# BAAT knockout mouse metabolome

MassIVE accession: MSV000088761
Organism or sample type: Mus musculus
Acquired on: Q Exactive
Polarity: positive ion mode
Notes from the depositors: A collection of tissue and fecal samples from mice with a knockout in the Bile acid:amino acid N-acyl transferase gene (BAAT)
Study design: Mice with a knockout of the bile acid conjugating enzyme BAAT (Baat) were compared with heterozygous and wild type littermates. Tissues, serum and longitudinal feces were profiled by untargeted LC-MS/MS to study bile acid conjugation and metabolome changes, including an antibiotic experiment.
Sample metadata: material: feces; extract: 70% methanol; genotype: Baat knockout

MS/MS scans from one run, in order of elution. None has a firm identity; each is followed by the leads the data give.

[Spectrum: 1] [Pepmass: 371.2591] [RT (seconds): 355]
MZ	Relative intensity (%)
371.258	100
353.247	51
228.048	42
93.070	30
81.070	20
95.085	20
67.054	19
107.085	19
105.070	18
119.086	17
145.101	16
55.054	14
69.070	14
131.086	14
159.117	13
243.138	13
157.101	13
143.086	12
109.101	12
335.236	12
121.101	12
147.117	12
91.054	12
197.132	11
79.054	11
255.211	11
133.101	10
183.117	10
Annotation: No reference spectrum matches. Formula: undetermined. Neutral losses: H2O to 353.247. Small ions: 159.117 C12H15+, 157.101 C12H13+, 147.117 C11H15+, 145.101 C11H13+, 143.086 C11H11+, 133.101 C10H13+, 131.086 C10H11+, 119.086 C9H11+, 109.101 C8H13+, 107.085 C8H11+, 105.070 C8H9+, 95.085 C7H11+, 93.070 C7H9+, 91.054 C7H7+, 81.070 C6H9+, 79.054 C6H7+, 69.070 C5H9+, 67.054 C5H7+, 55.054 C4H7+. Often a marker: 91.054 (benzyl or tropylium); isomers are possible.

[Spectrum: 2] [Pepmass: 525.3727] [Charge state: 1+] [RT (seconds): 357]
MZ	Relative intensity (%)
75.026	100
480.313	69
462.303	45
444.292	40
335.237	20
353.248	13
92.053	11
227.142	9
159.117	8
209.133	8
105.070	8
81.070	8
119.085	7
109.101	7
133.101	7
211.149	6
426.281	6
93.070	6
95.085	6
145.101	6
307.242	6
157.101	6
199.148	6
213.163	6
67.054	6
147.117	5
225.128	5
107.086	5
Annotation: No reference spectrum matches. Tentative formulas, best first: C29H53N2O4S+ (score 0.11, explains 91%). Small ions: 159.117 C12H15+, 157.101 C12H13+, 147.117 C11H15+, 145.101 C11H13+, 133.101 C10H13+, 119.085 C9H11+, 109.101 C8H13+, 107.086 C8H11+, 105.070 C8H9+, 95.085 C7H11+, 93.070 C7H9+, 81.070 C6H9+, 67.054 C5H7+.

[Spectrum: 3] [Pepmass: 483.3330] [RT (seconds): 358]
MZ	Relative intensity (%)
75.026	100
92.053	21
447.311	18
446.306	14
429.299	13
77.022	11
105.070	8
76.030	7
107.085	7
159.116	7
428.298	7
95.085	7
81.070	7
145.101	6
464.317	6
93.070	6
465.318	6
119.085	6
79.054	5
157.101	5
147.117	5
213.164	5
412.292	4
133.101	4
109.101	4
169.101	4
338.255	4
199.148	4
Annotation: Best ion formula, uncertain: C27H47O7+. Another ion of the same compound would help confirm this. Some main peaks are unassigned, so the spectrum may be mixed.

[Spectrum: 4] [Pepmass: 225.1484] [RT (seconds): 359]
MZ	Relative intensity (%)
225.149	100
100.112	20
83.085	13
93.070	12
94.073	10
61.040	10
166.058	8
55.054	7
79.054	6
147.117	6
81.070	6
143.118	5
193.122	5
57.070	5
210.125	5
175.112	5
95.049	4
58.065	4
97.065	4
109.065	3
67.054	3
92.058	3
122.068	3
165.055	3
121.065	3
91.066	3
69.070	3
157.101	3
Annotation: Ion C13H21O3+, likely [M+H]+ of C13H20O3; structure open.
Peaks:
  55.054 = C4H7+
  57.070 = C4H9+
  67.054 = C5H7+
  69.070 = C5H9+
  79.054 = C6H7+
  81.070 = C6H9+
  83.085 = C6H11+
  93.070 = C7H9+
  95.049 = C6H7O+
  97.065 = C6H9O+
  109.065 = C7H9O+
  121.065 = C8H9O+
  147.117 = C11H15+
  157.101 = C12H13+
  175.112 = C12H15O+
  193.122 = C12H17O2+
  210.125 = C12H18O3+•
  225.149 = precursor

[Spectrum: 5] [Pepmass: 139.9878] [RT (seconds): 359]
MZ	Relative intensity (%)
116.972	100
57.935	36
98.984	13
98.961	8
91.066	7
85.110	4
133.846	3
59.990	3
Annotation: Reads as inorganic or metal-containing ion.

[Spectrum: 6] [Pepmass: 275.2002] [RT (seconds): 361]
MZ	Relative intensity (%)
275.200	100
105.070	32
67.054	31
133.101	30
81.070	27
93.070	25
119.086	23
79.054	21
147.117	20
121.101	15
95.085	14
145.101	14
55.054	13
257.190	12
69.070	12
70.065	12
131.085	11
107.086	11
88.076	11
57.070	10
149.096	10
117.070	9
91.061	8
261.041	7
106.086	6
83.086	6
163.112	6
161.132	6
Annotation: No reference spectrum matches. Formula: undetermined. Neutral losses: H2O to 257.190. Small ions: 163.112 C11H15O+, 161.132 C12H17+, 149.096 C10H13O+, 147.117 C11H15+, 145.101 C11H13+, 133.101 C10H13+, 131.085 C10H11+, 119.086 C9H11+, 117.070 C9H9+, 107.086 C8H11+, 105.070 C8H9+, 95.085 C7H11+, 93.070 C7H9+, 83.086 C6H11+, 81.070 C6H9+, 79.054 C6H7+, 70.065 C4H8N+, 69.070 C5H9+, 67.054 C5H7+, 57.070 C4H9+, 55.054 C4H7+. Often a marker: 70.065 (proline immonium); isomers are possible.

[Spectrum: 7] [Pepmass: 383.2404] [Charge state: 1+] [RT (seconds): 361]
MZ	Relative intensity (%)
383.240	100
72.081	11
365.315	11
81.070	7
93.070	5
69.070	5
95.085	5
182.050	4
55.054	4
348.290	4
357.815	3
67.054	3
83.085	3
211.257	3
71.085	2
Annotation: Best ion formula, uncertain: C19H36NaO6+. Another ion of the same compound would help confirm this.

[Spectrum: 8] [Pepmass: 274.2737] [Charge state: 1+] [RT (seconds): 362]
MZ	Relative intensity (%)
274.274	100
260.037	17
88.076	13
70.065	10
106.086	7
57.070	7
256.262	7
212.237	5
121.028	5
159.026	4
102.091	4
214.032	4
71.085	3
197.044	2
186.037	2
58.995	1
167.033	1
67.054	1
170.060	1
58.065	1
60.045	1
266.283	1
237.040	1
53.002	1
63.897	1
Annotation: Composition C16H36NO2+; not identified further. Class: Fatty Acyls.
Peaks:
  57.070 = C4H9+
  67.054 = C5H7+
  71.085 = C5H11+
  212.237 = C14H30N+
  274.274 = precursor

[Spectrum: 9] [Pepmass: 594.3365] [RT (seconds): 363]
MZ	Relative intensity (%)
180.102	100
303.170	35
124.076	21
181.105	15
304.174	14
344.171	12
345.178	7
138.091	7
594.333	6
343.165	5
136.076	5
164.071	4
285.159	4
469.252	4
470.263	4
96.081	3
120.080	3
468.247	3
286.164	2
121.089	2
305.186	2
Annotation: Best ion formula, uncertain: C33H45N4O6+. The selected precursor is its M+1 isotope peak.

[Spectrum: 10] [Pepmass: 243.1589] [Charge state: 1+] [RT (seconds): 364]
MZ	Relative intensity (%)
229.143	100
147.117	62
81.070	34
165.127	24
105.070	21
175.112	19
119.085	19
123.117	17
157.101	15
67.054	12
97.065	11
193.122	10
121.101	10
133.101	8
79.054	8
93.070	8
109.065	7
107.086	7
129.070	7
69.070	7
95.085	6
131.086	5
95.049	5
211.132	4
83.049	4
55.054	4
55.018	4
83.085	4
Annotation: A weak lead: FA 12:2;O2 methyl ester, C13H22O4, [M+H]+.
Peaks:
  67.054 = C5H7+
  69.070 = C5H9+
  79.054 = C6H7+
  81.070 = C6H9+
  83.049 = C5H7O+
  93.070 = C7H9+
  95.049 = C6H7O+
  95.085 = C7H11+
  97.065 = C6H9O+
  105.070 = C8H9+
  107.086 = C8H11+
  109.065 = C7H9O+
  119.085 = C9H11+
  123.117 = C9H15+
  129.070 = C10H9+
  131.086 = C10H11+
  133.101 = C10H13+
  147.117 = C11H15+
  157.101 = C12H13+
  165.127 = C11H17O+
  175.112 = C12H15O+
  193.122 = C12H17O2+
  211.132 = C12H19O3+
  229.143 = C12H21O4+

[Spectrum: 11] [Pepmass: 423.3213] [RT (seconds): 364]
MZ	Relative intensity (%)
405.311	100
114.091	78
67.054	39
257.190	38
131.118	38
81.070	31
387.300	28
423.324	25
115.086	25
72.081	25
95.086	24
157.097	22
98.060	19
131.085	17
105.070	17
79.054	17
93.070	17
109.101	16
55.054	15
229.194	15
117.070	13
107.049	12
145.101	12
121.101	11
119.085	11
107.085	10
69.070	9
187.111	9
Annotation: Ion C24H43N2O4+, likely [M+H]+ of C24H42N2O4; structure open. This scan alone may not settle the call.
Peaks:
  55.054 = C4H7+
  67.054 = C5H7+
  69.070 = C5H9+
  72.081 = C4H10N+
  79.054 = C6H7+
  81.070 = C6H9+
  93.070 = C7H9+
  95.086 = C7H11+
  98.060 = C5H8NO+
  105.070 = C8H9+
  107.049 = C7H7O+
  107.085 = C8H11+
  109.101 = C8H13+
  114.091 = C6H12NO+
  115.086 = C5H11N2O+
  117.070 = C9H9+
  119.085 = C9H11+
  131.085 = C10H11+
  131.118 = C6H15N2O+
  145.101 = C11H13+
  157.097 = C7H13N2O2+
  187.111 = C13H15O+
  387.300 = C24H39N2O2+
  405.311 = C24H41N2O3+
  423.324 = precursor

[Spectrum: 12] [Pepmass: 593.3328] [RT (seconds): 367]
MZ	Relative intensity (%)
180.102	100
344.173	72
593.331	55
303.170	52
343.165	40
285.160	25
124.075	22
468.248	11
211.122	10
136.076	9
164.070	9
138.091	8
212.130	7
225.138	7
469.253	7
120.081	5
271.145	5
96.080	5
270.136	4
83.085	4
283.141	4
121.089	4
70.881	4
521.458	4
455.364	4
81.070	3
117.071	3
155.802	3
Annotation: Tentatively Urobilinogen, CCC1=C(C)C(Cc2[nH]c(Cc3[nH]c(CC4NC(=O)C(C)=C4CC)c(C)c3CCC(=O)O)c(CCC(=O)O)c2C)NC1=O (C33H44N4O6, [M+H]+). Class: Tetrapyrroles and derivatives.
Ranked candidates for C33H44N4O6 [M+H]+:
  Urobilinogen, CCC1=C(C)C(Cc2[nH]c(Cc3[nH]c(CC4NC(=O)C(C)=C4CC)c(C)c3CCC(=O)O)c(CCC(=O)O)c2C)NC1=O 69%
  CCC1=C(C)C(Cc2[nH]c(Cc3[nH]c(CC4NC(=O)C(CC)=C4C)c(C)c3CCC(=O)O)c(CCC(=O)O)c2C)NC1=O 6%
  none of these 25%
Peaks:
  83.085 = C6H11+
  96.080 = C6H10N+
  120.081 = C8H10N+
  124.075 = C7H10NO+
  136.076 = C8H10NO+
  138.091 = C8H12NO+
  164.070 = C9H10NO2+
  180.102 = C10H14NO2+
  211.122 = C14H15N2+
  225.138 = C15H17N2+
  271.145 = C16H19N2O2+
  285.160 = C17H21N2O2+
  303.170 = C17H23N2O3+
  343.165 = C19H23N2O4+
  344.173 = C19H24N2O4+•
  468.248 = C26H34N3O5+
  593.331 = precursor

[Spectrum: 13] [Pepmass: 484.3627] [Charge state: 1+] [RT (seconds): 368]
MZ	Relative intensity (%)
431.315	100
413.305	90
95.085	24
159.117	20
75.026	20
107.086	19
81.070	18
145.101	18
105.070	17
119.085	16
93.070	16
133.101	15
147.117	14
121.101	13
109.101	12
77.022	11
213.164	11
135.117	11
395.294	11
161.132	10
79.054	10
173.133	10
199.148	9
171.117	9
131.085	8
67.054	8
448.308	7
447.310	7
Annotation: Ion C27H50NO6+, likely [M+NH4]+ of C27H46O6; structure open. Class: Steroids and steroid derivatives.
Ranked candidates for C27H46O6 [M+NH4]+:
  CC(CCC(O)C(C)C(=O)O)C1CCC2C3C(O)CC4CC(O)CCC4(C)C3CC(O)C12C 16%
  CC(CCCC(CO)C(=O)O)C1CCC2C3C(O)CC4CC(O)CCC4(C)C3CC(O)C12C 15%
  CC(CC(O)CC(C)C1CCC2C3C(O)CC4CC(O)CCC4(C)C3CC(O)C12C)C(=O)O 9%
  CC(CCCC(C)C1CCC2C3C(O)C(O)C4CC(O)CCC4(C)C3CC(O)C12C)C(=O)O 4%
  CC(CCC(O)C(C)C1CCC2C3C(O)CC4CC(O)CCC4(C)C3CC(O)C12C)C(=O)O 3%
  none of these 53%
Peaks:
  67.054 = C5H7+
  79.054 = C6H7+
  81.070 = C6H9+
  93.070 = C7H9+
  95.085 = C7H11+
  105.070 = C8H9+
  107.086 = C8H11+
  109.101 = C8H13+
  119.085 = C9H11+
  131.085 = C10H11+
  133.101 = C10H13+
  135.117 = C10H15+
  145.101 = C11H13+
  147.117 = C11H15+
  159.117 = C12H15+
  161.132 = C12H17+
  171.117 = C13H15+
  173.133 = C13H17+
  199.148 = C15H19+
  213.164 = C16H21+
  395.294 = C27H39O2+
  413.305 = C27H41O3+
  431.315 = C27H43O4+

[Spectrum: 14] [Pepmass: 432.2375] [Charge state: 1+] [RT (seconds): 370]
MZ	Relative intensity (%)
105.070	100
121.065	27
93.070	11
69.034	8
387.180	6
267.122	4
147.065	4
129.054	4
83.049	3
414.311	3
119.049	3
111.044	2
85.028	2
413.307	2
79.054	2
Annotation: Best ion formula, uncertain: C24H34NO6+.
Peaks:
  69.034 = C4H5O+
  93.070 = C7H9+
  105.070 = C8H9+
  121.065 = C8H9O+
  147.065 = C6H11O4+
  267.122 = C14H19O5+
  387.180 = C22H27O6+

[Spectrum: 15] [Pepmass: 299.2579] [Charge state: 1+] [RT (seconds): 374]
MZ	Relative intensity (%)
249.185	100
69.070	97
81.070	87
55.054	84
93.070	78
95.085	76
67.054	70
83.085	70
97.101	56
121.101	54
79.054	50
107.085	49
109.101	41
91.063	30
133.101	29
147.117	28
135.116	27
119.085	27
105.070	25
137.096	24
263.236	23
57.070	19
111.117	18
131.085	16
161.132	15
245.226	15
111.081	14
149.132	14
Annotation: Composition C18H35O3+; not identified further.
Peaks:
  55.054 = C4H7+
  57.070 = C4H9+
  67.054 = C5H7+
  69.070 = C5H9+
  79.054 = C6H7+
  81.070 = C6H9+
  83.085 = C6H11+
  93.070 = C7H9+
  95.085 = C7H11+
  97.101 = C7H13+
  105.070 = C8H9+
  107.085 = C8H11+
  109.101 = C8H13+
  111.081 = C7H11O+
  111.117 = C8H15+
  119.085 = C9H11+
  131.085 = C10H11+
  133.101 = C10H13+
  135.116 = C10H15+
  137.096 = C9H13O+
  147.117 = C11H15+
  149.132 = C11H17+
  161.132 = C12H17+
  245.226 = C18H29+
  263.236 = C18H31O+

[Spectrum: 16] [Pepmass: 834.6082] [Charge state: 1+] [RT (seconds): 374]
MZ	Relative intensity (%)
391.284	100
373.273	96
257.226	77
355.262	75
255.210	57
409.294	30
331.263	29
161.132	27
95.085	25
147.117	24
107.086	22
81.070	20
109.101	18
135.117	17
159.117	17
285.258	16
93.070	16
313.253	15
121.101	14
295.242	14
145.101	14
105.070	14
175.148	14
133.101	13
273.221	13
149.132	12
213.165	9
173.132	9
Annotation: Best ion formula, uncertain: C48H84NO10+. Another ion of the same compound would help confirm this.
Peaks:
  81.070 = C6H9+
  93.070 = C7H9+
  95.085 = C7H11+
  105.070 = C8H9+
  107.086 = C8H11+
  109.101 = C8H13+
  133.101 = C10H13+
  135.117 = C10H15+
  145.101 = C11H13+
  147.117 = C11H15+
  149.132 = C11H17+
  159.117 = C12H15+
  161.132 = C12H17+
  173.132 = C13H17+
  175.148 = C13H19+
  255.210 = C19H27+
  257.226 = C19H29+
  273.221 = C19H29O+
  285.258 = C21H33+
  295.242 = C22H31+
  313.253 = C22H33O+
  331.263 = C22H35O2+
  355.262 = C24H35O2+
  373.273 = C24H37O3+
  391.284 = C24H39O4+
  409.294 = C24H41O5+

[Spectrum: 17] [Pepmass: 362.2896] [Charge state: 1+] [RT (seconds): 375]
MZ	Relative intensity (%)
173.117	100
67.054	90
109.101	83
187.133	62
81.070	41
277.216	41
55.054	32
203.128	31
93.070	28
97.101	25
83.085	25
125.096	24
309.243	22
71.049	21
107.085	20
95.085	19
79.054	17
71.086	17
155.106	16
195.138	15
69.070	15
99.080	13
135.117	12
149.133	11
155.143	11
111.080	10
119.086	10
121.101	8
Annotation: Ion C19H40NO5+, likely [M+NH4]+ of C19H36O5; structure open. Class: Fatty Acyls.
Peaks:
  55.054 = C4H7+
  67.054 = C5H7+
  69.070 = C5H9+
  71.049 = C4H7O+
  71.086 = C5H11+
  79.054 = C6H7+
  81.070 = C6H9+
  83.085 = C6H11+
  93.070 = C7H9+
  95.085 = C7H11+
  97.101 = C7H13+
  99.080 = C6H11O+
  107.085 = C8H11+
  109.101 = C8H13+
  111.080 = C7H11O+
  119.086 = C9H11+
  125.096 = C8H13O+
  135.117 = C10H15+
  149.133 = C11H17+
  155.106 = C9H15O2+
  155.143 = C10H19O+
  173.117 = C9H17O3+
  187.133 = C10H19O3+
  195.138 = C12H19O2+
  203.128 = C10H19O4+
  277.216 = C18H29O2+
  309.243 = C19H33O3+

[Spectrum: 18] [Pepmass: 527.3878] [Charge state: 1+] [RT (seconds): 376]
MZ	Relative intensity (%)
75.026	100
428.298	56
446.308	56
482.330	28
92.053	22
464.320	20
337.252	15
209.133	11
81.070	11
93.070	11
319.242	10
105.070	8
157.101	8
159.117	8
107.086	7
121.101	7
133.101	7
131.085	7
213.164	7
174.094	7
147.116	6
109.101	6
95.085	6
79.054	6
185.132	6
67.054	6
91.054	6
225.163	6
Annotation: Ion C29H55N2O4S+, likely [M+NH4]+ of C29H51NO4S; structure open. Class: Steroids and steroid derivatives.
Peaks:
  67.054 = C5H7+
  75.026 = C3H7S+
  79.054 = C6H7+
  81.070 = C6H9+
  91.054 = C7H7+
  92.053 = C3H10NS+
  93.070 = C7H9+
  95.085 = C7H11+
  105.070 = C8H9+
  107.086 = C8H11+
  109.101 = C8H13+
  131.085 = C10H11+
  133.101 = C10H13+
  147.116 = C11H15+
  157.101 = C12H13+
  159.117 = C12H15+
  174.094 = C8H16NOS+
  185.132 = C14H17+
  209.133 = C16H17+
  213.164 = C16H21+
  225.163 = C17H21+
  319.242 = C16H35N2O2S+
  337.252 = C16H37N2O3S+
  428.298 = C27H42NOS+
  446.308 = C27H44NO2S+
  464.320 = C27H46NO3S+
  482.330 = C27H48NO4S+

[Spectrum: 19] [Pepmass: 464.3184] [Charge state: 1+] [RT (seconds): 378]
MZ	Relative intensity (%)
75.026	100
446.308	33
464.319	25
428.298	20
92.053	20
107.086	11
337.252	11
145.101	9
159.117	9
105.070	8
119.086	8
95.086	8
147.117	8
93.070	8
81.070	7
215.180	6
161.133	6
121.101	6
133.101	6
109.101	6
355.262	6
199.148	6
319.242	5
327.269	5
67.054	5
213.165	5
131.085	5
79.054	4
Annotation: Best ion formula, uncertain: C27H46NO3S+.
Peaks:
  67.054 = C5H7+
  75.026 = C3H7S+
  79.054 = C6H7+
  81.070 = C6H9+
  92.053 = C3H10NS+
  93.070 = C7H9+
  95.086 = C7H11+
  105.070 = C8H9+
  107.086 = C8H11+
  109.101 = C8H13+
  119.086 = C9H11+
  131.085 = C10H11+
  133.101 = C10H13+
  145.101 = C11H13+
  147.117 = C11H15+
  159.117 = C12H15+
  199.148 = C15H19+
  213.165 = C16H21+
  215.180 = C16H23+
  319.242 = C24H31+
  327.269 = C23H35O+
  337.252 = C24H33O+
  355.262 = C24H35O2+
  428.298 = C27H42NOS+
  446.308 = C27H44NO2S+
  464.319 = precursor
